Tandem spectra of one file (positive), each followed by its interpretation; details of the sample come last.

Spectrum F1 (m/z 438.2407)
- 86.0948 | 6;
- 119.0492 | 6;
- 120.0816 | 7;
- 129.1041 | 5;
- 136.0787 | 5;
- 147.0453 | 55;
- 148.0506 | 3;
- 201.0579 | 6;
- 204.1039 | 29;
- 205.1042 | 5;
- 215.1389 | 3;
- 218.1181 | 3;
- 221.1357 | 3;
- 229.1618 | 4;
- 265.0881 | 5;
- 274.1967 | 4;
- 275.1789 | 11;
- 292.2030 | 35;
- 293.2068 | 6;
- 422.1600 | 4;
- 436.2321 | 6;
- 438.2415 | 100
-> Tentatively Dicoumaroyl Spermidine, O=C(C=Cc1ccc(O)cc1)NCCCCNCCCNC(=O)C=Cc1ccc(O)cc1 (C25H31N3O4, [M+H]+). (p = 0.57). Retention time: 175 s.
Assigned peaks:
119.0492 C8H7O+
120.0816 C8H10N+
129.1041 C6H13N2O+
147.0453 C9H7O2+
204.1039 C12H14NO2+
215.1389 C10H19N2O3+
218.1181 C13H16NO2+
265.0881 C17H13O3+
292.2030 C16H26N3O2+
438.2415 precursor
Ranked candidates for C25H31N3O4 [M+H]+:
0.57 Dicoumaroyl Spermidine, O=C(C=Cc1ccc(O)cc1)NCCCCNCCCNC(=O)C=Cc1ccc(O)cc1
0.14 O=C1CC(c2ccc(O)cc2)NCCCN(C(=O)C=Cc2ccc(O)cc2)CCCCN1
0.29 none of these

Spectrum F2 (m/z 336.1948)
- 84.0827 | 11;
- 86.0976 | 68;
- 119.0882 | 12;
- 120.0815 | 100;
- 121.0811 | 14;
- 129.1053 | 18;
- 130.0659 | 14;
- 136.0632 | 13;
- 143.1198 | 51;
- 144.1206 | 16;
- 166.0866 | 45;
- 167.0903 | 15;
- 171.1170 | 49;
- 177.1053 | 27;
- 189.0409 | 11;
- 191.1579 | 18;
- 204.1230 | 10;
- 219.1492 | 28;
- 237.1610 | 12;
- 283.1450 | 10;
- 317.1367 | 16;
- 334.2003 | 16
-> Tentative composition C17H26N3O4+. (p = 0.58). Retention time: 177 s.
Assigned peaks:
86.0976 C5H12N+
120.0815 C8H10N+
130.0659 C9H8N+
143.1198 C7H15N2O+
166.0866 C9H12NO2+
171.1170 C13H15+
204.1230 C9H18NO4+
219.1492 C13H19N2O+
237.1610 C13H21N2O2+
283.1450 C17H19N2O2+
Ranked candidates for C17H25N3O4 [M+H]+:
0.21 Gly-Leu-Phe, CC(C)CC(NC(=O)CN)C(=O)NC(Cc1ccccc1)C(=O)O
0.17 Leu-Gly-Phe, CC(C)CC(N)C(=O)NCC(=O)NC(Cc1ccccc1)C(=O)O
0.62 none of these

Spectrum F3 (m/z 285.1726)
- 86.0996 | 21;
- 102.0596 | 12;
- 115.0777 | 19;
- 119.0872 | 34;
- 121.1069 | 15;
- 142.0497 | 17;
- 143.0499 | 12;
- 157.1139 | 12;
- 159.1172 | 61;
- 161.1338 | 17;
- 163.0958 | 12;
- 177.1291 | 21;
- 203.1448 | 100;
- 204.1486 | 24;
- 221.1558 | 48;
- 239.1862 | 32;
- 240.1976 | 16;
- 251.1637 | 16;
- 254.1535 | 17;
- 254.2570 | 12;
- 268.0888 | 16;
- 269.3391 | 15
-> Tentative composition C15H25O5+. A better scan would help confirm this. Retention time: 176 s.

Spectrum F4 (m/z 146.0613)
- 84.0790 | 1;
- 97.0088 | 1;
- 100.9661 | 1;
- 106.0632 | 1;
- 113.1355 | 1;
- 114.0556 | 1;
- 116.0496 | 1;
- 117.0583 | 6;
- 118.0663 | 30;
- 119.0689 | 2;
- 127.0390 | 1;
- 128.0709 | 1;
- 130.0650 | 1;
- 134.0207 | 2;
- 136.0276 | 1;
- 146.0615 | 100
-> The ion is C9H8NO+. A better scan would help confirm this. (p = 0.92). Retention time: 178 s.
Assigned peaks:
118.0663 C8H8N+
146.0615 precursor

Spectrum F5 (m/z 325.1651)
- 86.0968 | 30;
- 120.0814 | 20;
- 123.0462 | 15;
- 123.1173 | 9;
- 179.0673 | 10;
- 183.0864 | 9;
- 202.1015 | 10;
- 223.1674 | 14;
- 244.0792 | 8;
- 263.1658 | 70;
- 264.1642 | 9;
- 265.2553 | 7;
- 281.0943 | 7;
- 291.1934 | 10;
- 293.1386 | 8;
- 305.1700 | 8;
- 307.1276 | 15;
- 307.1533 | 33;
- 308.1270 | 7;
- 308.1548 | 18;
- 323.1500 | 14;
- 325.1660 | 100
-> Losses from the precursor: H2O to 307.1533, CH4O to 293.1386. Formula candidates: C11H26N4O5P+ 0.52. Top candidate: [M+H]+ of C11H25N4O5P. Assuming C11H26N4O5P+: fragment formulas: 307.1533 C11H24N4O4P+, 293.1386 C10H22N4O4P+, 123.1173 C9H15+, 120.0814 C8H10N+, 86.0968 C5H12N+. Retention time: 174 s.

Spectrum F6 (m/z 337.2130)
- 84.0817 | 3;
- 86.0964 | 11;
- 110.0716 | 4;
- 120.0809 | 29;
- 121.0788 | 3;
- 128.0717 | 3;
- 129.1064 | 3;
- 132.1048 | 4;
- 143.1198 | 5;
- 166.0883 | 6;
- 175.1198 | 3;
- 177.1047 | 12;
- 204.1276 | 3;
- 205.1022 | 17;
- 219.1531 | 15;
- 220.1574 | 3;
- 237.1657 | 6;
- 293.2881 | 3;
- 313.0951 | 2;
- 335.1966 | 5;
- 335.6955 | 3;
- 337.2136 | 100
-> Fragments with one fitting formula: 143.1198 C7H15N2O+, 86.0964 C5H12N+, 84.0817 C5H10N+. Possible markers: 86.0964 (leucine or isoleucine immonium). Retention time: 175 s.

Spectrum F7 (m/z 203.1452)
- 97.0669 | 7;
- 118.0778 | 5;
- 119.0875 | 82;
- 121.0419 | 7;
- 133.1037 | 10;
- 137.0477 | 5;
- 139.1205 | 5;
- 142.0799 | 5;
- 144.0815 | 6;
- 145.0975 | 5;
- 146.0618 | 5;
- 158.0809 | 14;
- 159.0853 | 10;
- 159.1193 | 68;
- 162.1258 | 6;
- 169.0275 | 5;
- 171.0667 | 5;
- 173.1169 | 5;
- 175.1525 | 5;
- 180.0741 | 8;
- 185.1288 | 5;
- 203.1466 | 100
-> Unassigned. Retention time: 174 s.

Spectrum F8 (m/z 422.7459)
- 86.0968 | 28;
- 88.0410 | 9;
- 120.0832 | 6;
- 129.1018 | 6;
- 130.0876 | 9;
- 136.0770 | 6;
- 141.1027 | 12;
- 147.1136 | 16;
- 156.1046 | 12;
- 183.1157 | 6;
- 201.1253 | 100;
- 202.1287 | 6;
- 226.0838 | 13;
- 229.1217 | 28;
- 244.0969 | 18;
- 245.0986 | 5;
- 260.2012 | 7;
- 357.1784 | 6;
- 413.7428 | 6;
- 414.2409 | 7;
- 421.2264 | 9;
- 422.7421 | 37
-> Fragments with one fitting formula: 88.0410 C3H6NO2+, 86.0968 C5H12N+. Possible markers: 86.0968 (leucine or isoleucine immonium). Retention time: 176 s.

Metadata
Sample origin: Mus musculus
Instrument: maXis
Method: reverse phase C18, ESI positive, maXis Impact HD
Material: feces
Antibiotics: none
Strain: C57Bl/6
Genotype: Cd8a knockout
Time: 11 months
Extract: ethanol-water (9:1)
Treatment: normal chow diet
Health: NASH, adenomas, CD8KO
Title: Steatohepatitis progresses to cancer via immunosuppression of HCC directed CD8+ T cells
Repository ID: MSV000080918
